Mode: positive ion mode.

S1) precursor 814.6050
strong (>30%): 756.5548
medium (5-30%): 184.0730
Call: Best ion formula, uncertain: C47H86NNaO6P+. Another ion of the same compound would help confirm this. RT = 362 s

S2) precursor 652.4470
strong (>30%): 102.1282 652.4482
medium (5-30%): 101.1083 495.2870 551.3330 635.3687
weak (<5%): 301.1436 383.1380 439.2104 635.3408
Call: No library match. No confident formula. Fragments with one fitting formula: 102.1282 C6H16N+, 101.1083 C5H13N2+. RT = 341 s

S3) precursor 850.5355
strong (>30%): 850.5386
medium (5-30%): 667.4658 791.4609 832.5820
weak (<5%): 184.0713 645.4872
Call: C48H78NNaO8P+; most likely C48H78NO8P as [M+Na]+. No structure assigned. Confidence 0.87. RT = 325 s.
Fragment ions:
  791.4609 = C45H69NaO8P+ (loss of C3H9N)
  850.5386 = C48H78NNaO8P+ precursor

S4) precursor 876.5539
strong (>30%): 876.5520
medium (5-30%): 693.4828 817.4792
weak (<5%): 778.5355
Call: Likely the lipid PC 42:10 (C50H80NO8P, [M+Na]+). This scan alone may not settle the call. Confidence 0.84. RT = 345 s.
Fragment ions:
  817.4792 = C47H71NaO8P+ (loss of C3H9N)
  876.5520 = C50H80NNaO8P+ precursor

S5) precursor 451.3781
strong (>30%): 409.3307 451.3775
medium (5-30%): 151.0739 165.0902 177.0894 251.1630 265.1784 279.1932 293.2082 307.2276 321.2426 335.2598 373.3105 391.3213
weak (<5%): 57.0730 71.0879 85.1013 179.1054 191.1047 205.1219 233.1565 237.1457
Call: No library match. Ranked ion formulas (unconfirmed): C28H51O4+ 0.79. The first would be C28H50O4 as [M+H]+. If C28H51O4+: assigned ions: 409.3307 C25H45O4+, 391.3213 C25H43O3+, 373.3105 C25H41O2+, 335.2598 C21H35O3+, 321.2426 C20H33O3+, 307.2276 C19H31O3+, 279.1932 C17H27O3+, 265.1784 C16H25O3+, 251.1630 C15H23O3+, 205.1219 C13H17O2+, 179.1054 C11H15O2+, 177.0894 C11H13O2+, 165.0902 C10H13O2+, 151.0739 C9H11O2+, 85.1013 C6H13+. Precursor loses C3H6 to 409.3307. RT = 336 s

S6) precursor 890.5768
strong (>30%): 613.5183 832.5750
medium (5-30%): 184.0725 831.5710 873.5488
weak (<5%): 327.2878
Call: Composition C46H85NO13P+; not identified further. Likely class: Glycerophospholipids. Confidence 0.98. RT = 347 s.
Fragment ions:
  184.0725 = C5H15NO4P+
  613.5183 = C40H69O4+
  831.5710 = C45H84O11P+ (loss of CHNO2)
  873.5488 = C46H82O13P+ (loss of NH3)

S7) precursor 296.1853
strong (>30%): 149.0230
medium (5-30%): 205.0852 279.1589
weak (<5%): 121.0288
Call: [M+NH4]+ of C16H22O4; a weak lead is Dibutyl phthalate, CCCCOC(=O)c1ccccc1C(=O)OCCCC or something close to it. Likely class: Benzene and substituted derivatives. Confidence 0.53. RT = 323 s.
Chance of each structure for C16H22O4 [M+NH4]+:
  Dibutyl phthalate, CCCCOC(=O)c1ccccc1C(=O)OCCCC 53%
  Diisobutyl phthalate, CC(C)COC(=O)c1ccccc1C(=O)OCC(C)C 3%
  none of these 44%
Fragment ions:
  149.0230 = C8H5O3+
  279.1589 = C16H23O4+ (loss of NH3)

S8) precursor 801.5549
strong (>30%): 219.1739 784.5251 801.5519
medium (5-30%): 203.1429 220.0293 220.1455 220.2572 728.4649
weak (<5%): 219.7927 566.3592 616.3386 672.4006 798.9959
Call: [M+NH4]+ of C48H69N3O6; best candidate, uncertain: Irganox 3114, CC(C)(C)c1cc(Cn2c(=O)n(Cc3cc(C(C)(C)C)c(O)c(C(C)(C)C)c3)c(=O)n(Cc3cc(C(C)(C)C)c(O)c(C(C)(C)C)c3)c2=O)cc(C(C)(C)C)c1O. Likely class: Benzene and substituted derivatives. Confidence 0.66. RT = 342 s.
Chance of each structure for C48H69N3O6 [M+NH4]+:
  Irganox 3114, CC(C)(C)c1cc(Cn2c(=O)n(Cc3cc(C(C)(C)C)c(O)c(C(C)(C)C)c3)c(=O)n(Cc3cc(C(C)(C)C)c(O)c(C(C)(C)C)c3)c2=O)cc(C(C)(C)C)c1O 66%
  none of these 34%
Fragment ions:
  203.1429 = C14H19O+
  219.1739 = C15H23O+
  672.4006 = C40H54N3O6+
  728.4649 = C44H62N3O6+ (loss of C4H11N)
  784.5251 = C48H70N3O6+ (loss of NH3)
  801.5519 = C48H73N4O6+ precursor

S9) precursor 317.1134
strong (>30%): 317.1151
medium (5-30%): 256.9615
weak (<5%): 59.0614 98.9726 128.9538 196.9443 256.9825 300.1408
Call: Best ion formula, uncertain: C16H22KO4+. Another ion of the same compound would help confirm this. RT = 326 s

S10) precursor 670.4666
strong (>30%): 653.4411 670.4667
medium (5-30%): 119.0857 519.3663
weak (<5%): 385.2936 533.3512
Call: C40H64NO7+; most likely C40H60O7 as [M+NH4]+. No structure assigned. Confidence 0.78. RT = 327 s.
Chance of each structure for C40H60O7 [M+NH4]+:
  CCCCCCCCCCCCCCCCCC(=O)OCC(O)C1OC(c2ccc(C)cc2)OC2COC(c3ccc(C)cc3)OC21 30%
  CCCCCCCCCCCCCCCCCC(=O)OCC(O)C1OC(c2ccc(C)c(C)c2)OC2COC(c3ccccc3)OC21 (in silico) 3%
  CCCCCCCCCCCCCCCC(=O)OCC(O)C1OC(c2ccc(CC)cc2)OC2COC(c3ccc(CC)cc3)OC21 (in silico) 3%
  none of these 64%
Fragment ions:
  119.0857 = C9H11+
  385.2936 = C22H41O5+
  519.3663 = C31H51O6+
  653.4411 = C40H61O7+ (loss of NH3)
  670.4667 = C40H64NO7+ precursor

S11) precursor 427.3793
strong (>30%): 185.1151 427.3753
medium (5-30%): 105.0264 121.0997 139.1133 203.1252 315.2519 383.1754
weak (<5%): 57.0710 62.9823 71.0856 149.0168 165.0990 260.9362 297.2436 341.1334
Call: Composition C26H51O4+; not identified further. This scan alone may not settle the call. RT = 336 s

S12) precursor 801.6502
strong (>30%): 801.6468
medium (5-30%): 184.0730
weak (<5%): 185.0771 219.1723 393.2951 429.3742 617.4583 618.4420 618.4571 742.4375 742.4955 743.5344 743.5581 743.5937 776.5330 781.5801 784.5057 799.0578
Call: Best ion formula, uncertain: C45H90N2O7P+. This scan alone may not settle the call. Confidence 0.75. RT = 332 s.
Fragment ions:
  184.0730 = C5H15NO4P+
  219.1723 = C15H23O+
  743.5937 = C43H84O7P+ (loss of C2H6N2)
  801.6468 = C45H90N2O7P+ precursor

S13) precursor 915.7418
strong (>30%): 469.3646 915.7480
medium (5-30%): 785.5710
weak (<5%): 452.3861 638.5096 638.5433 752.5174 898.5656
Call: Best ion formula, uncertain: C58H100NaO6+. This scan alone may not settle the call. Confidence 0.71. RT = 335 s

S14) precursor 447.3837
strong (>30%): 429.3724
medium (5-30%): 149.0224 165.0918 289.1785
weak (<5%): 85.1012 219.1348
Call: [M+H]+ of C29H50O3; a weak lead is Tocopherylquinone, CC1=C(C)C(=O)C(CCC(C)(O)CCCC(C)CCCC(C)CCCC(C)C)=C(C)C1=O or something close to it. Confidence 0.57. RT = 334 s.
Chance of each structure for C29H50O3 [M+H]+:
  Tocopherylquinone, CC1=C(C)C(=O)C(CCC(C)(O)CCCC(C)CCCC(C)CCCC(C)C)=C(C)C1=O 57%
  Cc1c(O)c(C)c2c(c1CO)OC(C)(CCCC(C)CCCC(C)CCCC(C)C)CC2 8%
  Cc1c(C)c2c(c(C)c1O)CCC(C)(CCCC(C)CCCC(C)CCCC(C)(C)O)O2 7%
  13-hydroxy-alpha-tocopherol, Cc1c(C)c2c(c(C)c1O)CCC(C)(CCCC(C)CCCC(C)CCCC(C)CO)O2 3%
  none of these 25%
Fragment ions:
  165.0918 = C10H13O2+
  429.3724 = C29H49O2+ (loss of H2O)

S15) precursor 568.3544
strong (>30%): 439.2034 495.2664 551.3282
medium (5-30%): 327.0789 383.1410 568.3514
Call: C34H51NO4P+; most likely C34H47O4P as [M+NH4]+. No structure assigned. Confidence 0.90. RT = 341 s.
Chance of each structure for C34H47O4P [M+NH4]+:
  bis(2,4-ditert-butylphenyl) phenyl phosphate, CC(C)(C)c1ccc(OP(=O)(Oc2ccccc2)Oc2ccc(C(C)(C)C)cc2C(C)(C)C)c(C(C)(C)C)c1 22%
  CC(C)(C)c1ccc(OP(=O)(Oc2ccc(C(C)(C)C)cc2)Oc2ccc(C(C)(C)C)cc2C(C)(C)C)cc1 (in silico) 12%
  none of these 66%
Fragment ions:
  327.0789 = C18H16O4P+
  383.1410 = C22H24O4P+
  439.2034 = C26H32O4P+
  495.2664 = C30H40O4P+ (loss of C4H11N)
  551.3282 = C34H48O4P+ (loss of NH3)
  568.3514 = C34H51NO4P+ precursor

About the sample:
Organism: Mus musculus
Material: plasma
Time: 16 weeks of age
Strain: C57BL/6
Treatment: high-fat diet plus streptozotocin
Project: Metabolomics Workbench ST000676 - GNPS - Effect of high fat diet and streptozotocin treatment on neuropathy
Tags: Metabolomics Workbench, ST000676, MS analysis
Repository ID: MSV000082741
